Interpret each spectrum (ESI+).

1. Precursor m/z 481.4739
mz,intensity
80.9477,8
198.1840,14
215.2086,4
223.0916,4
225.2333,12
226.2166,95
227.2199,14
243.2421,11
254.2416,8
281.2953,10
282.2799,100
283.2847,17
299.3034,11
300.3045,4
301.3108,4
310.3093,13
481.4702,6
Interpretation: C30H61N2O2+; most likely C30H60N2O2 as [M+H]+. No structure assigned. Retention 631 s.

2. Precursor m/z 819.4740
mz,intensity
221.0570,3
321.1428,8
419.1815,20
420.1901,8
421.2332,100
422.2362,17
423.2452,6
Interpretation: Tentative composition C36H78NaO14P2+. (p = 0.82). Retention 440 s.
Fragment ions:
321.1428: C12H27NaO6P+

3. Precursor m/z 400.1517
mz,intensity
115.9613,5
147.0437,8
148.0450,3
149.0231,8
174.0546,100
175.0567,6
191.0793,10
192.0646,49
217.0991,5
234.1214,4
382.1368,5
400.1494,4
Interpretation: [M+H]+ of C20H21N3O6; best candidate, uncertain: O=C(O)c1ccccc1C(=O)NCCNCCNC(=O)c1ccccc1C(=O)O. (p = 0.69). Retention 192 s.
Possible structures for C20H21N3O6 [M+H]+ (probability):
O=C(O)c1ccccc1C(=O)NCCNCCNC(=O)c1ccccc1C(=O)O 0.69
none of these 0.31
Fragment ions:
147.0437: C9H7O2+
149.0231: C8H5O3+
174.0546: C10H8NO2+
192.0646: C10H10NO3+
400.1494: precursor

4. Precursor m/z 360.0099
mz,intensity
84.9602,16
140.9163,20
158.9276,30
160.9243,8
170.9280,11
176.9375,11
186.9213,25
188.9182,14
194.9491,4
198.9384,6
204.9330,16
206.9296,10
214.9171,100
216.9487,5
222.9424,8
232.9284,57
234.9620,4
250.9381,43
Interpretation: Likely inorganic or metal-containing ion. (p = 0.80). Retention 11 s.

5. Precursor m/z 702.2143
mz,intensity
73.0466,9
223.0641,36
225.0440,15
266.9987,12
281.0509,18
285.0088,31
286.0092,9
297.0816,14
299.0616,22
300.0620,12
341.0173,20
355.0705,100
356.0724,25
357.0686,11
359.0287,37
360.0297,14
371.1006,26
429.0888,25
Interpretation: Unknown. Retention 603 s.

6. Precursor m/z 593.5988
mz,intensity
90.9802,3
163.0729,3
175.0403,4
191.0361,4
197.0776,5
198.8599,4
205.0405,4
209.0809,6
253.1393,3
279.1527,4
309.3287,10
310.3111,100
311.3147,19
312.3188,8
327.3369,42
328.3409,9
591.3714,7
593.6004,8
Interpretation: Ion formula C38H77N2O2+; adduct and structure open. A better scan would help confirm this. Retention 712 s.

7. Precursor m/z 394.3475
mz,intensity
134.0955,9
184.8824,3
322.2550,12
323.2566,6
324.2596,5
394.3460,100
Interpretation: [M+H]+ of C28H43N, probably DODPA, CC(C)(C)CC(C)(C)c1ccc(Nc2ccc(C(C)(C)CC(C)(C)C)cc2)cc1. Retention 628 s.

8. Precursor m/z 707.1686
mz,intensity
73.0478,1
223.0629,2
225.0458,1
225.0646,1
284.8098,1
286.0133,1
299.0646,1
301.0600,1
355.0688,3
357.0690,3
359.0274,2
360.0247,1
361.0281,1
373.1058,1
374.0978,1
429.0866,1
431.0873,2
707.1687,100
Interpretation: Likely siloxane background ion. A better scan would help confirm this. (p = 0.93). Retention 603 s.

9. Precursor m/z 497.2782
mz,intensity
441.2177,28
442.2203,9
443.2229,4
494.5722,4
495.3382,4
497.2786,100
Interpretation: Tentative composition C24H41N4O5S+. A better scan would help confirm this. Retention 505 s.

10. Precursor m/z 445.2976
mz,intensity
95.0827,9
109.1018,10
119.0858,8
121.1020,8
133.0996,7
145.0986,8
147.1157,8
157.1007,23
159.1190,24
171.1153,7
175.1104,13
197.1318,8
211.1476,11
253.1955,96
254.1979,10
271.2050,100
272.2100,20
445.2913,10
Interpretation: Fragments with one fitting formula: 157.1007 C12H13+, 119.0858 C9H11+. Retention 433 s.

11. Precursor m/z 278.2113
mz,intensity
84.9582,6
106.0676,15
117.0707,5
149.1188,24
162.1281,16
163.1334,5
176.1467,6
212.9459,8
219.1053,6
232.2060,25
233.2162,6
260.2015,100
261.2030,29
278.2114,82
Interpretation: Ion formula C17H28NO2+; adduct and structure open. A better scan would help confirm this. Retention 279 s.

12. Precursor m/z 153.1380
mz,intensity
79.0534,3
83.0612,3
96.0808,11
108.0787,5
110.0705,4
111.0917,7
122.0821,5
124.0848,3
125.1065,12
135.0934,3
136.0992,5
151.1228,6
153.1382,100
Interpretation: Precursor loses C2H4 to 125.1065, C3H6 to 111.0917. Fragments with one fitting formula: 151.1228 C9H15N2+, 125.1065 C7H13N2+, 111.0917 C6H11N2+, 96.0808 C6H10N+, 79.0534 C6H7+. Retention 785 s.

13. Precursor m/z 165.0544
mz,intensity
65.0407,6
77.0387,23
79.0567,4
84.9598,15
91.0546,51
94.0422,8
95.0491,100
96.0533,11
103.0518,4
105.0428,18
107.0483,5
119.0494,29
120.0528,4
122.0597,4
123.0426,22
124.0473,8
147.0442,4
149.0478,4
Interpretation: Ion formula C9H9O3+; adduct and structure open. A better scan would help confirm this. (p = 0.98). Retention 20 s.
Fragment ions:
77.0387: C6H5+ (C3H4O3 lost)
91.0546: C7H7+ (C2H2O3 lost)
95.0491: C6H7O+ (C3H2O2 lost)
119.0494: C8H7O+ (CH2O2 lost)

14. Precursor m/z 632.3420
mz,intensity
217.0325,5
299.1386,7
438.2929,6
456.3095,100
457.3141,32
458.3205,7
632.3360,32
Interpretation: [M+Na]+ of C32H51NO10; a weak lead is CC(CCC(=O)NCC(=O)O)C1CCC2C3CCC4CC(OC5OC(C(=O)O)C(O)C(O)C5O)CCC4(C)C3CCC12C or something close to it. (p = 0.51). Retention 343 s.
Possible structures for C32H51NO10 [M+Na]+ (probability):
CC(CCC(=O)NCC(=O)O)C1CCC2C3CCC4CC(OC5OC(C(=O)O)C(O)C(O)C5O)CCC4(C)C3CCC12C 0.40
none of these 0.60
Fragment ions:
456.3095: C28H42NO4+
632.3360: precursor

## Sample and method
Source: Homo sapiens
MS platform: maXis
Preparation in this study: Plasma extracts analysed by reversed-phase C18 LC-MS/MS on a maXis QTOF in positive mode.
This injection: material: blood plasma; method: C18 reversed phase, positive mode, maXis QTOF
Data set: ONR - Human-Plasma - QTOF
MassIVE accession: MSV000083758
